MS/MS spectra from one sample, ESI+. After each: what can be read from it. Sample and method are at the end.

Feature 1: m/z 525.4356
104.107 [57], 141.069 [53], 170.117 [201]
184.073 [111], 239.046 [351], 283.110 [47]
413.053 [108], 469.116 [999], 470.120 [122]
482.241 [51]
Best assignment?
Low-mass fragments fit 141.069 C11H9+, 104.107 C5H14NO+. No formula scored well. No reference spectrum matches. Retention 1033 s.

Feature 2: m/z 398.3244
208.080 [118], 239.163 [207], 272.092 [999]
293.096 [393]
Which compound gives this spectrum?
Ion formula probably C23H44NO4+. Retention 1038 s.

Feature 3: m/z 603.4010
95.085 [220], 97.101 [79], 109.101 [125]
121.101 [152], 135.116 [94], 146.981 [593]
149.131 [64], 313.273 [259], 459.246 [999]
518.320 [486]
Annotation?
Low-mass fragments fit 135.116 C10H15+, 121.101 C9H13+, 109.101 C8H13+, 97.101 C7H13+, 95.085 C7H11+. No formula scored well. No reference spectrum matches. Retention 1046 s.

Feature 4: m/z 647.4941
184.072 [132], 194.114 [843] C9H17NNaO2+, 220.130 [979] C11H19NNaO2+
233.138 [204] C11H21O5+, 248.162 [88] C13H23NNaO2+, 250.140 [314] C12H21NNaO3+
318.239 [164] C18H33NNaO2+, 320.254 [225] C18H35NNaO2+, 350.229 [308] C18H33NNaO4+
647.494 [999] C36H68N2NaO6+ precursor
Identity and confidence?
Likely formula C36H68N2O6 ([M+Na]+, ion C36H68N2NaO6+). Retention 1047 s.

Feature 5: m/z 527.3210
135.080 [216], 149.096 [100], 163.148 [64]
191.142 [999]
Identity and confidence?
Low-mass fragments fit 163.148 C12H19+, 149.096 C10H13O+, 135.080 C9H11O+. No formula scored well. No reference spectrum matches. Retention 1058 s.

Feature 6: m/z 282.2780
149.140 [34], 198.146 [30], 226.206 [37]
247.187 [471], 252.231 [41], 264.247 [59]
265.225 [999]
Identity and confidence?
Ion formula probably C18H36NO+. Much of the strong signal is not assigned to this ion. Retention 1070 s.

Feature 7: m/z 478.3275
95.085 [20] C7H11+, 125.000 [155] C2H6O4P+, 163.015 [247] C5H8O4P+
181.026 [83] C5H10O5P+, 184.073 [68] C5H15NO4P+, 239.237 [20] C16H31O+
283.263 [30] C18H35O2+, 419.255 [317] C21H40O6P+, 420.258 [29]
478.329 [999] C24H49NO6P+ precursor
What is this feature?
Probably LPC O-16:2, C24H48NO6P, as [M+H]+. Retention 1078 s.

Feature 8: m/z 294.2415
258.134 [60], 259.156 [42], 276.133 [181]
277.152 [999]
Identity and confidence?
Ion formula C18H32NO2+; adduct and structure open. This scan alone may not settle the call. Much of the strong signal is not assigned to this ion. Retention 1080 s.

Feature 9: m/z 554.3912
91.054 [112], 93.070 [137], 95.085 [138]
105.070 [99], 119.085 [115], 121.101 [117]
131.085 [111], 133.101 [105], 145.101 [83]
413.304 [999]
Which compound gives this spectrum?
Low-mass fragments fit 145.101 C11H13+, 133.101 C10H13+, 131.085 C10H11+, 121.101 C9H13+, 119.085 C9H11+, 105.070 C8H9+, 95.085 C7H11+, 93.070 C7H9+, 91.054 C7H7+. No formula scored well. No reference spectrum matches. Retention 1084 s.

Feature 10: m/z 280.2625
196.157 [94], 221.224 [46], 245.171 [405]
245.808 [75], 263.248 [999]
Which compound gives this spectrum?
Ion formula C18H34NO+; adduct and structure open. This scan alone may not settle the call. Retention 1096 s.

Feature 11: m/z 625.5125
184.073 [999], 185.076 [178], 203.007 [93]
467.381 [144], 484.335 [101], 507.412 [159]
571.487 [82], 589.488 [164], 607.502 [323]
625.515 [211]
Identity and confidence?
Losses from the precursor: H2O to 607.502. No formula scored well. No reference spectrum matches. Retention 1106 s.

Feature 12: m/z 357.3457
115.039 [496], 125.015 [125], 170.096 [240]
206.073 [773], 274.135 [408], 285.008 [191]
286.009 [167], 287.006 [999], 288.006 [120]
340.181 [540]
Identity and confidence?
Low-mass fragments fit 115.039 C5H7O3+. No formula scored well. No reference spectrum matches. Retention 1113 s.

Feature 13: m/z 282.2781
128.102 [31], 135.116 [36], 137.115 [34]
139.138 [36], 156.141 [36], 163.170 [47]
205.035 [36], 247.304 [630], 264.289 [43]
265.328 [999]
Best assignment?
Ion formula probably C18H36NO+. Much of the strong signal is not assigned to this ion. Retention 1132 s.

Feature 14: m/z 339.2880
95.085 [141] C7H11+, 97.101 [109] C7H13+, 107.085 [46] C8H11+
109.101 [109] C8H13+, 111.117 [55] C8H15+, 121.101 [128] C9H13+
135.117 [136] C10H15+, 149.132 [68] C11H17+, 265.252 [63] C18H33O+
339.289 [999] C21H39O3+ precursor
Annotation?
Likely formula C21H40O4 ([M+H-H2O]+, ion C21H39O3+). Retention 1140 s.

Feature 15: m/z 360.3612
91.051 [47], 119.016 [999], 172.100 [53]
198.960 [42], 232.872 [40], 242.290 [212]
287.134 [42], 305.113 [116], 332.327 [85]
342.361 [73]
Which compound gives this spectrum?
Ion formula probably C25H46N+. Retention 1142 s.

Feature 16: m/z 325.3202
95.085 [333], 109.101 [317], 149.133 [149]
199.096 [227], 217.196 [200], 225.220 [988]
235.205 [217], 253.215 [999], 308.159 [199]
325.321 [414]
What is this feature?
Ion formula probably C20H41N2O+. This scan alone may not settle the call. Retention 1159 s.

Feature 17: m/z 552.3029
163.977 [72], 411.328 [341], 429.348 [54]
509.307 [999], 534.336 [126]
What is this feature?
Ion formula C27H48NNaO7P+; adduct and structure open. This scan alone may not settle the call. Much of the strong signal is not assigned to this ion. Retention 1162 s.

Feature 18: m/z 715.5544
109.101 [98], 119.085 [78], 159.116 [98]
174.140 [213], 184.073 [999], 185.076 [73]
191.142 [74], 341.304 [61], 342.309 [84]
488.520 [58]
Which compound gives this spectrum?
Low-mass fragments fit 159.116 C12H15+, 119.085 C9H11+, 109.101 C8H13+. No formula scored well. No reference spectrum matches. Retention 1166 s.

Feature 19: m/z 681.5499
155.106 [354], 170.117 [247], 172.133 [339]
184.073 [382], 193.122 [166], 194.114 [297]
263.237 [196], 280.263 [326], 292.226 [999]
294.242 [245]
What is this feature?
Low-mass fragments fit 172.133 C9H18NO2+, 170.117 C9H16NO2+. No formula scored well. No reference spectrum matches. Retention 1168 s.

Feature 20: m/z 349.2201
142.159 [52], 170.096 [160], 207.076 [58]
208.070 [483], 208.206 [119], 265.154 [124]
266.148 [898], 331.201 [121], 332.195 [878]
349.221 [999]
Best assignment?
Losses from the precursor: NH3 to 332.195. Low-mass fragments fit 142.159 C9H20N+. Ranked ion formulas (unconfirmed): C16H30N4NaO3+ 0.28. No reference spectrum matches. Retention 1172 s.

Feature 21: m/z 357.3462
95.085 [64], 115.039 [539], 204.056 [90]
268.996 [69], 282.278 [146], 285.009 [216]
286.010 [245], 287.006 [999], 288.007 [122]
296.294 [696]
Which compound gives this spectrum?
Ion formula probably C21H45N2O2+. Much of the strong signal is not assigned to this ion. Retention 1173 s.

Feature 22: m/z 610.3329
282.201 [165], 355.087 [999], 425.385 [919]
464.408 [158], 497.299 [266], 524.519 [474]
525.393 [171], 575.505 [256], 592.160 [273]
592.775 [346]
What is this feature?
Likely siloxane background ion. This scan alone may not settle the call. Retention 1175 s.

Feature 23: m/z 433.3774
98.984 [318], 154.122 [567] C9H16NO+, 171.149 [999] C9H19N2O+
208.952 [79], 210.950 [98], 398.341 [136] C27H44NO+
399.325 [45], 416.351 [288] C27H46NO2+, 433.377 [920] C27H49N2O2+ precursor
Identity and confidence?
Ion formula probably C27H49N2O2+. Retention 1180 s.

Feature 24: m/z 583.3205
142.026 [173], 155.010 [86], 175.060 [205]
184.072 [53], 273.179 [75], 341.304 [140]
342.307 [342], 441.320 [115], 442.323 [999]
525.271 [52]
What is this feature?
Likely formula C27H51O11P ([M+H]+, ion C27H52O11P+). Retention 1186 s.

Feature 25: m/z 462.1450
95.086 [250] C7H11+, 107.085 [130] C8H11+, 109.101 [135] C8H13+
121.101 [159] C9H13+, 135.116 [169] C10H15+, 155.010 [999]
184.072 [125] C10H11NNaO+, 290.284 [238], 308.294 [763]
341.302 [216]
Annotation?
Ion formula probably C22H30ClNNaO4S+. Retention 1189 s.
Ranked candidates for C22H30ClNO4S [M+Na]+: Cc1cc(Cl)ccc1S(=O)(=O)NCC1C2CCC(CC2)C1C=CCCCC(=O)O (0.39) | none of these (0.61)

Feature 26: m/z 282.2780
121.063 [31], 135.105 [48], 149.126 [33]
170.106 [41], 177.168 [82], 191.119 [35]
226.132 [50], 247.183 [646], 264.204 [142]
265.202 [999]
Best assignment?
Ion formula probably C18H36NO+. Much of the strong signal is not assigned to this ion. Retention 1194 s.

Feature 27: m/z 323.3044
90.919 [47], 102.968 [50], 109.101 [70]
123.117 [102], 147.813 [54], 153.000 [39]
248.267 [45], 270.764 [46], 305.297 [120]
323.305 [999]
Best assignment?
Ion formula probably C20H39N2O+. Retention 1195 s.

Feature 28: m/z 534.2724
271.205 [46] C19H27O+, 279.114 [100], 321.028 [82]
335.176 [130] C21H23N2O2+, 377.090 [339] C24H13N2O3+, 433.153 [999] C28H21N2O3+
What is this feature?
Ion formula probably C34H36N3O3+. This scan alone may not settle the call. Retention 1200 s.

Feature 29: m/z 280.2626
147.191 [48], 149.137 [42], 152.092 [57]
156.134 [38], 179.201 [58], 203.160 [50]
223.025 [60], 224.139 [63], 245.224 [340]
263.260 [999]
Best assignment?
A weak lead: FA 18:2 amide, C18H33NO, [M+H]+. Retention 1225 s.

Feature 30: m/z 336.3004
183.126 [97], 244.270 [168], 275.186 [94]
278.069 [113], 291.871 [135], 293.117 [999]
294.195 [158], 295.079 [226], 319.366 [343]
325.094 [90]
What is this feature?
Ion formula probably C20H38N3O+. This scan alone may not settle the call. Retention 1228 s.

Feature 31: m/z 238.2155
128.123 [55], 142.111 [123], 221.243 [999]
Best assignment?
Ion formula C15H28NO+; adduct and structure open. This scan alone may not settle the call. Much of the strong signal is not assigned to this ion. Retention 1256 s.

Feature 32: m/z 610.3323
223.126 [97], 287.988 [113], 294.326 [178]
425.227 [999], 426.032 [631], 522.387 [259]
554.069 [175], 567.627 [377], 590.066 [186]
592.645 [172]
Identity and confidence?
Likely siloxane background ion. This scan alone may not settle the call. Retention 1258 s.

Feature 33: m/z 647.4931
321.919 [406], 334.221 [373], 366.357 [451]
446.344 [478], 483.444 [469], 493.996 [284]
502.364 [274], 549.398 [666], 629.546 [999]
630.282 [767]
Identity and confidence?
Ion formula probably C36H68N2NaO6+. This scan alone may not settle the call. Retention 1261 s.

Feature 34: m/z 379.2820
121.101 [145] C9H13+, 175.148 [145] C13H19+, 189.163 [193] C14H21+
203.179 [285] C15H23+, 245.226 [136] C18H29+, 259.241 [172] C19H31+
269.226 [434] C20H29+, 287.236 [999] C20H31O+, 305.247 [219] C20H33O2+
379.283 [679] C23H39O4+ precursor
What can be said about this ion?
Likely formula C23H38O4 ([M+H]+, ion C23H39O4+). Likely class: Glycerolipids. Retention 1276 s.

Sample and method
Sample origin: Mus musculus
Instrument: LTQ Orbitrap Velos
Preparation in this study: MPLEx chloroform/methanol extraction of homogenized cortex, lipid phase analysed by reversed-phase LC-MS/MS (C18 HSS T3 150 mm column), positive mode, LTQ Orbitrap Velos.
Treatment: mock (PBS)
Extract: MPLEx chloroform/methanol, lipid phase
Method: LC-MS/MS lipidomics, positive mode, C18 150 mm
Strain: C57BL/6J
Time: 6 days
Material: brain cortex
Title: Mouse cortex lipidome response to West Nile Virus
Keywords: omics, lipidomics, WNV
